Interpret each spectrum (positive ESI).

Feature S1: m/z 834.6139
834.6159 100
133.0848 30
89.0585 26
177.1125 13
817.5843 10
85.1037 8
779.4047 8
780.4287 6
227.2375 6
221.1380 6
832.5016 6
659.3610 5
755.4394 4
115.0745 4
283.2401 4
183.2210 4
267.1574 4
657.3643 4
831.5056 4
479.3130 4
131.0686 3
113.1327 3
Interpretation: Ion formula probably C41H88NO15+. A better scan would help confirm this. Retention 6.8 min.

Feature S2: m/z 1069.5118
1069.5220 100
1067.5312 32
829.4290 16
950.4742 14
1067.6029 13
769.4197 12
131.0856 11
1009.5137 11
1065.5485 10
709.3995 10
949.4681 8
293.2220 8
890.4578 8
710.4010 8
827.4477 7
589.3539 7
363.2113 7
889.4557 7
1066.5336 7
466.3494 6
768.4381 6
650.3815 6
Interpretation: Ion formula probably C51H82NaO22+. A better scan would help confirm this. Retention 6.7 min.
Fragment ions: 131.0856 = C10H11+ | 363.2113 = C28H27+ | 710.4010 = C39H59NaO10+• | 829.4290 = C34H69O22+ | 889.4557 = C45H70NaO16+ | 949.4681 = C45H73O21+ | 1069.5220 = precursor

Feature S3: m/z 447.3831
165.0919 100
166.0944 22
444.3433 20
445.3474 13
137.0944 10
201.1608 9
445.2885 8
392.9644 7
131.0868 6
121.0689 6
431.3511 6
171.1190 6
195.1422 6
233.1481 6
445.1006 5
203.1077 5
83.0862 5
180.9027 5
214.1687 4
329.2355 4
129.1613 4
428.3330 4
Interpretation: C29H51O3+; most likely C29H50O3 as [M+H]+. No structure assigned. Class: Prenol lipids. Retention 6.7 min.
Fragment ions: 83.0862 = C6H11+ | 165.0919 = C10H13O2+ | 203.1077 = C13H15O2+ | 431.3511 = C28H47O3+ loss of CH4
Structure candidates for C29H50O3 [M+H]+, most likely first: Cc1c(C)c2c(c(C)c1O)CCC(C)(CCCC(C)CC(O)CC(C)CCCC(C)C)O2 (0.21) | 13-hydroxy-alpha-tocopherol, Cc1c(C)c2c(c(C)c1O)CCC(C)(CCCC(C)CCCC(C)CCCC(C)CO)O2 (0.17) | Cc1c(C)c2c(c(C)c1O)CCC(C)(CCCC(C)CCCC(C)CCCC(C)(C)O)O2 (0.07) | Cc1c(C)c2c(c(C)c1O)CCC(C)(CCCC(C)CCCC(C)CCC(O)C(C)C)O2 (0.05) | Cc1c(C)c2c(c(C)c1O)CCC(C)(COCCC(C)CCCC(C)CCCC(C)C)O2 (0.03) | something else (0.47)

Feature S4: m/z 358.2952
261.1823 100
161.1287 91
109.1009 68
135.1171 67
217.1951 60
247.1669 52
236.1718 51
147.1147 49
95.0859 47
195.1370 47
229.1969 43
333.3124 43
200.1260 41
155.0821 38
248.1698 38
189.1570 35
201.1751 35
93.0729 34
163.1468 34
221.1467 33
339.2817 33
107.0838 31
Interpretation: Ion formula probably C20H40NO4+. Retention 8.1 min.

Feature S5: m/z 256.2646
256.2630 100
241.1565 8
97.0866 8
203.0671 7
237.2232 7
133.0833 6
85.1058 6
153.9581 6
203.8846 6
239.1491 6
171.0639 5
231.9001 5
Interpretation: Ion formula probably C16H34NO+. A better scan would help confirm this. Retention 7.8 min.

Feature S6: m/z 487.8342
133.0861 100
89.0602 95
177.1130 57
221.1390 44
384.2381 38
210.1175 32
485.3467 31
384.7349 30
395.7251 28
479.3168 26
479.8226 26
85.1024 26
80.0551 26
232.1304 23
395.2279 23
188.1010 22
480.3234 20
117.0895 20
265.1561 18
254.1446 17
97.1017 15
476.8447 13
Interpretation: Low-mass fragments fit 97.1017 C7H13+, 89.0602 C4H9O2+. Retention 6.5 min.

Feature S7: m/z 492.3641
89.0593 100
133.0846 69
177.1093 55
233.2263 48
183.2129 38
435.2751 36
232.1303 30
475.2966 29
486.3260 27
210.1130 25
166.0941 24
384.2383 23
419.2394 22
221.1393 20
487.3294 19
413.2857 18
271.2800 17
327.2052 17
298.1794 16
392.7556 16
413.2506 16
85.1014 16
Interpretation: Low-mass fragments fit 89.0593 C4H9O2+, 85.1014 C6H13+. Retention 6.8 min.

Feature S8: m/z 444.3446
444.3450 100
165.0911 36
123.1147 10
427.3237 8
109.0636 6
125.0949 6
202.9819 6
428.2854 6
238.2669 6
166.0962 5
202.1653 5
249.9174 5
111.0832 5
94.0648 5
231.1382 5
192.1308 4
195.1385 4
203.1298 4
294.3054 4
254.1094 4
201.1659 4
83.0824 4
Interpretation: Ion formula probably C28H46NO3+. A better scan would help confirm this. Retention 6.7 min.

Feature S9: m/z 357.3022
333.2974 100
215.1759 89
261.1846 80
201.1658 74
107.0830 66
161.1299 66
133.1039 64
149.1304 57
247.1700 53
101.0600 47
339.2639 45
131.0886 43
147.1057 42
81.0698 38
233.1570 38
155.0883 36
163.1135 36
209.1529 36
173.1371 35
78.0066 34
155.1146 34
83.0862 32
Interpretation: Low-mass fragments fit 101.0600 C5H9O2+, 83.0862 C6H11+, 81.0698 C6H9+. Retention 8.0 min.

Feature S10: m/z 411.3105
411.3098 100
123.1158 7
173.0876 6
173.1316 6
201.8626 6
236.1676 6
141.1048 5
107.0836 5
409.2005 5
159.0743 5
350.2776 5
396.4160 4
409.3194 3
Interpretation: Ion formula probably C22H44NaO5+. Another ion of the same compound would help confirm this. Retention 7.6 min.

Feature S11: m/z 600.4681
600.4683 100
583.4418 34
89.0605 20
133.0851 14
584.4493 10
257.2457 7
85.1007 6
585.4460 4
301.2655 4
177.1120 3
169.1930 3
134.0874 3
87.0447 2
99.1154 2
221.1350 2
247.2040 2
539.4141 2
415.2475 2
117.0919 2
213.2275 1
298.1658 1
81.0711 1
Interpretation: [M+NH4]+ of C30H62O10; a weak lead is Polidocanol, CCCCCCCCCCCCOCCOCCOCCOCCOCCOCCOCCOCCOCCO or something close to it. A better scan would help confirm this. Retention 6.6 min.
Fragment ions: 85.1007 = C6H13+ | 87.0447 = C4H7O2+ | 89.0605 = C4H9O2+ | 117.0919 = C6H13O2+ | 133.0851 = C6H13O3+ | 177.1120 = C8H17O4+ | 539.4141 = C28H59O9+ loss of C2H7NO | 583.4418 = C30H63O10+ loss of NH3 | 600.4683 = precursor
Structure candidates for C30H62O10 [M+NH4]+, most likely first: Polidocanol, CCCCCCCCCCCCOCCOCCOCCOCCOCCOCCOCCOCCOCCO (0.54) | something else (0.46)

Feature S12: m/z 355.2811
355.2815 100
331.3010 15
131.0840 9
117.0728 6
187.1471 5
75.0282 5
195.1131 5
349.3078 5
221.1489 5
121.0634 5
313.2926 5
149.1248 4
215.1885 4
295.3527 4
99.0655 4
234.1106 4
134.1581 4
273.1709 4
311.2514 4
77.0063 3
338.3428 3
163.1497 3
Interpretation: Ion formula probably C19H40NaO4+. Another ion of the same compound would help confirm this. Retention 7.0 min.

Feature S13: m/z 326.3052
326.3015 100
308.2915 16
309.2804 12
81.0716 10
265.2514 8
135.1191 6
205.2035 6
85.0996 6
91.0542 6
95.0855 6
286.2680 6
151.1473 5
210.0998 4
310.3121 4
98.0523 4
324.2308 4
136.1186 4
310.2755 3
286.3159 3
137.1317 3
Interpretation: Neutral losses: NH3 to 309.2804. Low-mass fragments fit 137.1317 C10H17+, 95.0855 C7H11+, 91.0542 C7H7+. Retention 6.9 min.

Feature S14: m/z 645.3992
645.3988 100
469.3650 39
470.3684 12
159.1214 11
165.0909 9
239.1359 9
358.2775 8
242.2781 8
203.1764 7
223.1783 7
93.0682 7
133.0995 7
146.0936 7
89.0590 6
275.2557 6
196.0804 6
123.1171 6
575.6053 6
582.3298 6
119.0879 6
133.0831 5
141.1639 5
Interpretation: Neutral losses: C6H8O6 to 469.3650. Low-mass fragments fit 141.1639 C10H21+, 123.1171 C9H15+, 89.0590 C4H9O2+. Retention 6.7 min.

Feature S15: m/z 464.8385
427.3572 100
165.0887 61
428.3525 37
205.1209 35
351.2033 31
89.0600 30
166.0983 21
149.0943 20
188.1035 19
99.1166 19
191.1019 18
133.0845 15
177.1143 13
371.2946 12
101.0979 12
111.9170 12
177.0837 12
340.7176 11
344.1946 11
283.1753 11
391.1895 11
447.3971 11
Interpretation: Low-mass fragments fit 99.1166 C7H15+, 89.0600 C4H9O2+. Retention 7.4 min.

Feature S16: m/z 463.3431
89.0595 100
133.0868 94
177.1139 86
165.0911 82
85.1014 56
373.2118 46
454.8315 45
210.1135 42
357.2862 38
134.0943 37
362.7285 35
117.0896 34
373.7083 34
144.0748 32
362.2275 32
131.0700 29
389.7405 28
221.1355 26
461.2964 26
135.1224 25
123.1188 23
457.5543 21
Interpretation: Ion formula probably C28H47O5+. Retention 6.5 min.

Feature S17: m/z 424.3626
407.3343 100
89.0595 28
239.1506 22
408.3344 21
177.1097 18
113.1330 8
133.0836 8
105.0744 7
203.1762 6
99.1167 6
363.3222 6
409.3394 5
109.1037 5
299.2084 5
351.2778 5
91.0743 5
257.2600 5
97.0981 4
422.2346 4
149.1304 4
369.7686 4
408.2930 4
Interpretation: Ion formula probably C22H50NO6+. A better scan would help confirm this. Retention 6.6 min.

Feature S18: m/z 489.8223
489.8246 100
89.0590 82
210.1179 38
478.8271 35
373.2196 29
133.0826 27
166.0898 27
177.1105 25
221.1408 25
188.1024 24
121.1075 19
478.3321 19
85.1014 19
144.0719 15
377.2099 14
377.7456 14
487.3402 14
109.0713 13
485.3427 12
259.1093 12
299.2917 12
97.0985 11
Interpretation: Low-mass fragments fit 89.0590 C4H9O2+, 85.1014 C6H13+. Retention 7.4 min.

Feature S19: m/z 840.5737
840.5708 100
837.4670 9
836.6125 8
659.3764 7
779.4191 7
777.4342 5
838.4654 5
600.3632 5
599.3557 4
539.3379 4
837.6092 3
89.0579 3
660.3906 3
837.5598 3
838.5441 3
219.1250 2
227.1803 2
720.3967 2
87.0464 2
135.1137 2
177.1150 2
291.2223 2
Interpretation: Ion formula probably C46H83NO10P+. Retention 6.8 min.

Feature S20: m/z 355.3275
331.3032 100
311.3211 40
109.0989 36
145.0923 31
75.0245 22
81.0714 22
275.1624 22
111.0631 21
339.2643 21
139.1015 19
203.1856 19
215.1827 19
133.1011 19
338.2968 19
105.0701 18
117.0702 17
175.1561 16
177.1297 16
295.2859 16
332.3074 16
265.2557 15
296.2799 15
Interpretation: Low-mass fragments fit 133.1011 C10H13+, 117.0702 C9H9+, 105.0701 C8H9+. Retention 7.2 min.

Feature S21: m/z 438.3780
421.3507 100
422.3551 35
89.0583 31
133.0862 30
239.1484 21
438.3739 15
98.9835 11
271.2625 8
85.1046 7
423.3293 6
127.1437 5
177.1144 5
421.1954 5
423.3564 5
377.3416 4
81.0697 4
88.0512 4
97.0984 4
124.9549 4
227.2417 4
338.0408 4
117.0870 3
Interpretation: Ion formula probably C23H52NO6+. Another ion of the same compound would help confirm this. Retention 7.0 min.
Fragment ions: 81.0697 = C6H9+ | 239.1484 = C10H23O6+ | 421.3507 = C23H49O6+ loss of NH3 | 438.3739 = precursor

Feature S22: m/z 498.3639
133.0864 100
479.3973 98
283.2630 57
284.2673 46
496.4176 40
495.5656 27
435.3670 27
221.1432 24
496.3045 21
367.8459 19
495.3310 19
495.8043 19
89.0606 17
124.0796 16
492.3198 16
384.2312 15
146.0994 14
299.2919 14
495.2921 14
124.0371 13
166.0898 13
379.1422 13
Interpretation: Ion formula probably C28H52NO4S+. A better scan would help confirm this. Much of the strong signal is not assigned to this ion. Retention 7.4 min.

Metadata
Species: Homo sapiens
Instrument: maXis impact HD
Study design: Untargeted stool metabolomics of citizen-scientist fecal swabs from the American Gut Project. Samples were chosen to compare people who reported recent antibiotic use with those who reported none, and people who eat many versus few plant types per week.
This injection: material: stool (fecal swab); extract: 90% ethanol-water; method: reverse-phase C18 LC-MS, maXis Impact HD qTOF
Study: American Gut Phase 1 - Metabolomics
Keywords: human, stool, fecal, metabolome
MassIVE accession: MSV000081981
